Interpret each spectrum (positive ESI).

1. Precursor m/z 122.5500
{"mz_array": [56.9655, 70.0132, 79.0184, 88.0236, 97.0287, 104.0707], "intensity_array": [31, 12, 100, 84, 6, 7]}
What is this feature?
Formula: undetermined. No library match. Elutes at 552 s.

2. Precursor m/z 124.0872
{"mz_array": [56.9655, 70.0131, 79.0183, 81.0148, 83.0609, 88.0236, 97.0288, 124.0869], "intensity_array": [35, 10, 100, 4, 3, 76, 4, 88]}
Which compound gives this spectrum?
Composition C6H10N3+; not identified further. Possibly formed in the source. Some main peaks are unassigned, so the spectrum may be mixed. Elutes at 557 s.

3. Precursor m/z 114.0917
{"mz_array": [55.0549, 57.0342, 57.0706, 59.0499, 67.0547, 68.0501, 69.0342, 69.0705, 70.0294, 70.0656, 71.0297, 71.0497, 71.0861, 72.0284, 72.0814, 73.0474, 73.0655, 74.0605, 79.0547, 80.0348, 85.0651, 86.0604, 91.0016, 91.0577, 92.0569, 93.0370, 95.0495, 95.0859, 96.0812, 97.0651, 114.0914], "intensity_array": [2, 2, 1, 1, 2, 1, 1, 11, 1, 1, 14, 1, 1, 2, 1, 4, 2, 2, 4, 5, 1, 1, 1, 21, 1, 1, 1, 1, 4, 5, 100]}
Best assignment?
Ion C6H12NO+, likely [M+H]+ of C6H11NO; structure open. Elutes at 564 s.

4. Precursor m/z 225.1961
{"mz_array": [69.0461, 95.0605, 101.9502, 113.9639, 119.9605, 137.9708, 155.9836, 160.9867, 177.9562, 178.9975, 207.1852, 208.1886, 225.1953], "intensity_array": [8, 3, 10, 3, 9, 12, 6, 7, 3, 4, 100, 15, 33], "ion": ["", "", "", "", "", "", "", "", "", "", "C13H23N2+ (loss of H2O)", "", "C13H25N2O+ precursor"]}
What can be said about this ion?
Ion formula probably C13H25N2O+. This spectrum alone may not be enough to confirm it. Elutes at 578 s.
Candidates for C13H24N2O [M+H]+, with the chance of each: 1-(1H-imidazol-2-yl)decan-1-ol, CCCCCCCCCC(O)c1ncc[nH]1 26% | 1-(1H-imidazol-2-yl)decan-2-ol, CCCCCCCCC(O)Cc1ncc[nH]1 9% | CCCCCCCCCC(O)c1cnc[nH]1 (in silico) 3% | something else 62%

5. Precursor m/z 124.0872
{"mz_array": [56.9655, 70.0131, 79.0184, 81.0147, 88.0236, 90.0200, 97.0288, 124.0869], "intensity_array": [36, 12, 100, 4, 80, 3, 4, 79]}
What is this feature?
Composition C6H10N3+; not identified further. Possibly formed in the source. Some main peaks are unassigned, so the spectrum may be mixed. Elutes at 582 s.

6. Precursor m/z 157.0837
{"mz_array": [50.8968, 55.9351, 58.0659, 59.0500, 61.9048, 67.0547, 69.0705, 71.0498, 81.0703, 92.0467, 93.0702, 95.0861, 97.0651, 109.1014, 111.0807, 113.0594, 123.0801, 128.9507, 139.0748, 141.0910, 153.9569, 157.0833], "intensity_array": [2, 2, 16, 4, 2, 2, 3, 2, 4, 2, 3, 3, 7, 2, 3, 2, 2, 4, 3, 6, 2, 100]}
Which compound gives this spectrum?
Mass differences fit H2O to 139.0748. Small ions: 59.0500 C3H7O+. Formula: undetermined. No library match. Elutes at 601 s.

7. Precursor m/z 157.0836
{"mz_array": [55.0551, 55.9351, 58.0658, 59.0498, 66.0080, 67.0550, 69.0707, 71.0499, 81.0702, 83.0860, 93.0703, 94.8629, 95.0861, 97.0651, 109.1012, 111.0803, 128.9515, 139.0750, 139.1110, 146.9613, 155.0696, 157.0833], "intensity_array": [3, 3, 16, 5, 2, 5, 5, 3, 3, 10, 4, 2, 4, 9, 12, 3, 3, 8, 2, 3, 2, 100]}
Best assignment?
Ion formula probably C6H14NaO3+. This spectrum alone may not be enough to confirm it. Elutes at 622 s.

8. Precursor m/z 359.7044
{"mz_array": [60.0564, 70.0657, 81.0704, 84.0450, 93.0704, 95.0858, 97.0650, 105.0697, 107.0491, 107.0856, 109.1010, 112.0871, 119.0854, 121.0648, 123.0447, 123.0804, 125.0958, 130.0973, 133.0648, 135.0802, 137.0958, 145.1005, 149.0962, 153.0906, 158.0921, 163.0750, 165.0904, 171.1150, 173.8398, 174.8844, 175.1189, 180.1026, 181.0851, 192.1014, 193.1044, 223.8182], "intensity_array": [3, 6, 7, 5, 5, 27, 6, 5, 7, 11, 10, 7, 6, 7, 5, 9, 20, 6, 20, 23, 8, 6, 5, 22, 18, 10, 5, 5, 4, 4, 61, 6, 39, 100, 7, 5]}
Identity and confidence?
Small ions: 158.0921 C6H12N3O2+, 130.0973 C5H12N3O+, 119.0854 C9H11+, 112.0871 C5H10N3+, 109.1010 C8H13+, 107.0856 C8H11+, 97.0650 C6H9O+, 95.0858 C7H11+, 84.0450 C4H6NO+, 81.0704 C6H9+, 70.0657 C4H8N+. Formula: undetermined. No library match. Elutes at 632 s.

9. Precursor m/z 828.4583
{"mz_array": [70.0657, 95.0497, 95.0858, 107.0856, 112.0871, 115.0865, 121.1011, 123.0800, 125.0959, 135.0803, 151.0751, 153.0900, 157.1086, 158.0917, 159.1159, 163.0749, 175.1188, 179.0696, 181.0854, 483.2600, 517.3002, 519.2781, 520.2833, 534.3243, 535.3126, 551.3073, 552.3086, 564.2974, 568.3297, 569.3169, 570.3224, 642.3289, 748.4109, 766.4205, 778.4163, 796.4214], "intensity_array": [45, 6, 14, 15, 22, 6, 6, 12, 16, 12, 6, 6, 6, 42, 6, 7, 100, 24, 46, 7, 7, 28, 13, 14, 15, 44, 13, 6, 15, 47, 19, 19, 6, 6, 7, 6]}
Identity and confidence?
Small ions: 157.1086 C6H13N4O+, 121.1011 C9H13+, 115.0865 C5H11N2O+, 112.0871 C5H10N3+, 107.0856 C8H11+, 95.0858 C7H11+, 95.0497 C6H7O+, 70.0657 C4H8N+. Often a marker: 70.0657 (proline immonium); isomers are possible. Formula: undetermined. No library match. Elutes at 633 s.

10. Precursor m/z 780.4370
{"mz_array": [60.0563, 70.0659, 95.0858, 107.0858, 112.0871, 114.1025, 116.0701, 125.0960, 131.0853, 133.0647, 133.1009, 135.0803, 137.0957, 145.0642, 147.0801, 157.1085, 158.0918, 163.0750, 175.1188, 180.1014, 181.0855, 192.1015, 198.1125, 421.2805, 485.2762, 493.3012, 503.2853, 504.2861, 520.3112, 521.3024, 522.3003, 594.3145, 595.3174, 718.3989, 748.4111, 749.4210], "intensity_array": [8, 15, 9, 4, 13, 8, 7, 10, 4, 15, 4, 12, 8, 4, 4, 4, 21, 18, 100, 17, 43, 4, 9, 4, 14, 4, 16, 5, 44, 27, 8, 25, 11, 11, 14, 4], "ion": ["", "C4H8N+", "C7H11+", "C8H11+", "C5H10N3+", "C5H12N3+", "C5H10NO2+", "C8H13O+", "", "C9H9O+", "", "C9H11O+", "C9H13O+", "", "C10H11O+", "C6H13N4O+", "", "C10H11O2+", "C6H15N4O2+", "C8H12N4O+•", "", "C11H14NO2+", "C10H16NO3+", "", "", "", "C25H43O10+", "", "", "C19H45N4O12+", "C18H44N5O12+", "C28H44N5O9+", "", "", "", ""]}
What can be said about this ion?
Tentatively 13-des-O-methylonnamide A, C=C1CC(OC)(C(O)C(=O)NC2OCOC3C2OC(CC(O)CCCC=CC=CC=CC(=O)NC(CCCNC(=N)N)C(=O)O)C(C)(C)C3O)OC(C)C1C or a related isomer (C38H61N5O12, [M+H]+). Elutes at 642 s.
Candidates for C38H61N5O12 [M+H]+, with the chance of each: 13-des-O-methylonnamide A, C=C1CC(OC)(C(O)C(=O)NC2OCOC3C2OC(CC(O)CCCC=CC=CC=CC(=O)NC(CCCNC(=N)N)C(=O)O)C(C)(C)C3O)OC(C)C1C 9% | icadamide C, C=C1CC(OC)(C(O)C(=O)NC2OCOC3C2OC(CC(C=CCC=CC=CC(=O)NC(CCCNC(=N)N)C(=O)O)OC)C(C)(C)C3OC)OC(C)C1C 4% | pseudoonnamide A, C=C1CC(O)(C(O)C(=O)NC2OCOC3C2OC(CC(O)CCCC=CC=CC=CC(=O)NC(CCCNC(=N)N)C(=O)O)C(C)(C)C3OC)OC(C)C1C 3% | something else 84%

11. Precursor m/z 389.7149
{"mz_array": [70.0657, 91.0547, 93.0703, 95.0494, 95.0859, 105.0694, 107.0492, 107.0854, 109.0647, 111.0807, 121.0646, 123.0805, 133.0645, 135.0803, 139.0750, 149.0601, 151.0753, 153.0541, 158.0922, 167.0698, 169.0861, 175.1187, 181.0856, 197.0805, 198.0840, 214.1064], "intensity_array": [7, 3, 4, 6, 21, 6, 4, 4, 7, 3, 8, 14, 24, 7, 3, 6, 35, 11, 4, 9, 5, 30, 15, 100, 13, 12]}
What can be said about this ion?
Small ions: 95.0859 C7H11+, 95.0494 C6H7O+, 70.0657 C4H8N+. Formula: undetermined. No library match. Elutes at 661 s.

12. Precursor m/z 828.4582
{"mz_array": [60.0562, 63.9781, 67.9636, 70.0658, 87.0796, 95.0857, 100.0876, 107.0496, 112.0872, 113.0711, 115.0868, 116.0709, 125.0415, 130.0981, 146.0596, 147.0630, 158.0923, 159.0793, 175.1186, 181.0855, 188.1068, 189.1109, 201.0976, 281.1606, 283.1393, 309.1550, 310.1579, 394.1082, 491.2738, 533.2943, 551.3061, 569.3186, 642.3335, 643.0443, 796.4296], "intensity_array": [7, 4, 5, 62, 22, 5, 7, 5, 29, 9, 7, 6, 5, 5, 5, 5, 29, 6, 56, 30, 32, 6, 41, 8, 8, 100, 33, 5, 6, 6, 10, 6, 7, 5, 5], "ion": ["", "", "", "C4H8N+", "", "C7H11+", "C4H10N3+", "C7H7O+", "C5H10N3+", "C5H9N2O+", "C5H11N2O+", "C5H10NO2+", "", "C5H12N3O+", "C9H8NO+", "", "C6H12N3O2+", "", "C6H15N4O2+", "C10H13O3+", "C12H14NO+", "", "", "", "C11H23O8+", "C13H25O8+", "", "", "", "C21H45N2O13+", "", "", "", "", ""]}
What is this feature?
Ion C39H66N5O14+, likely [M+H]+ of C39H65N5O14; structure open. This scan alone may not settle the call. Elutes at 668 s.
Candidates for C39H65N5O14 [M+H]+, with the chance of each: 21,22-dihydroxyonnamide A3, C=C1CC(OC)(C(O)C(=O)NC2OCOC3C2OC(CC(O)CCCC(O)C(O)C=CC=CC(=O)NC(CCCNC(=N)N)C(=O)O)C(C)(C)C3OC)OC(C)C1C 45% | something else 55%

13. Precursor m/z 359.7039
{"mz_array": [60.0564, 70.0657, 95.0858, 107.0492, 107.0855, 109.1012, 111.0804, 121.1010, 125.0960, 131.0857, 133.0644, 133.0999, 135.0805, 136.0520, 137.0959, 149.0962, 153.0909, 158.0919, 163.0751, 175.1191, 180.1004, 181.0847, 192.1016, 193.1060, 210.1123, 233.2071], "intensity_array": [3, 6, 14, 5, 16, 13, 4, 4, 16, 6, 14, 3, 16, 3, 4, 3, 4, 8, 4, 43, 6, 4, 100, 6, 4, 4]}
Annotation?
Small ions: 131.0857 C10H11+, 109.1012 C8H13+, 107.0855 C8H11+, 95.0858 C7H11+, 70.0657 C4H8N+. Formula: undetermined. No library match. Elutes at 669 s.

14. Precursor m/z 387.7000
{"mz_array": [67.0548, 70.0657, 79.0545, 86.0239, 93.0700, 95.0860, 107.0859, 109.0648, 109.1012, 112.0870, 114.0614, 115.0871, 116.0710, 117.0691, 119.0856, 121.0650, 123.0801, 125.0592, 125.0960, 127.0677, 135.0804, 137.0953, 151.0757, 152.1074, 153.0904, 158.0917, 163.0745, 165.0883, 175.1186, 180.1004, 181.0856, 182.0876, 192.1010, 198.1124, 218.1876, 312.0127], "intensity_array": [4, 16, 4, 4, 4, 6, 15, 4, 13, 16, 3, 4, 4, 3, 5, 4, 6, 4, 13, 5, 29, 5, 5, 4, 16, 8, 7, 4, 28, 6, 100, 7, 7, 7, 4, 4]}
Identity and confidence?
Small ions: 112.0870 C5H10N3+, 109.1012 C8H13+, 107.0859 C8H11+, 95.0860 C7H11+, 70.0657 C4H8N+. Often a marker: 70.0657 (proline immonium); isomers are possible. Formula: undetermined. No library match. Elutes at 694 s.

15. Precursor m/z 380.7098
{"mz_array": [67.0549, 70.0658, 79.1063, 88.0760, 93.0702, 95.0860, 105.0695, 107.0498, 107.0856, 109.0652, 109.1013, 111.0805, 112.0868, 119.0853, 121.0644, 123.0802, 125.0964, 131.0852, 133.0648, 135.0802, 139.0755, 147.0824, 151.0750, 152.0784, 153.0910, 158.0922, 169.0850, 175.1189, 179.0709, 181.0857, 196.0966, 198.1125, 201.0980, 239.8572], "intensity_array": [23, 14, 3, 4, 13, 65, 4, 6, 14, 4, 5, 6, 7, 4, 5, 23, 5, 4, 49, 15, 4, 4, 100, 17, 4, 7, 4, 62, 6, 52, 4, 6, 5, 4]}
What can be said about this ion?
Small ions: 158.0922 C6H12N3O2+, 112.0868 C5H10N3+, 109.1013 C8H13+, 107.0856 C8H11+, 107.0498 C7H7O+, 95.0860 C7H11+, 93.0702 C7H9+, 70.0658 C4H8N+, 67.0549 C5H7+. Formula: undetermined. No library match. Elutes at 743 s.

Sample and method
Instrument: Q Exactive
Preparation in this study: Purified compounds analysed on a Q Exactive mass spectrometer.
Run type: standard
Method: Q Exactive
Dataset: Theonella swinhoei standards
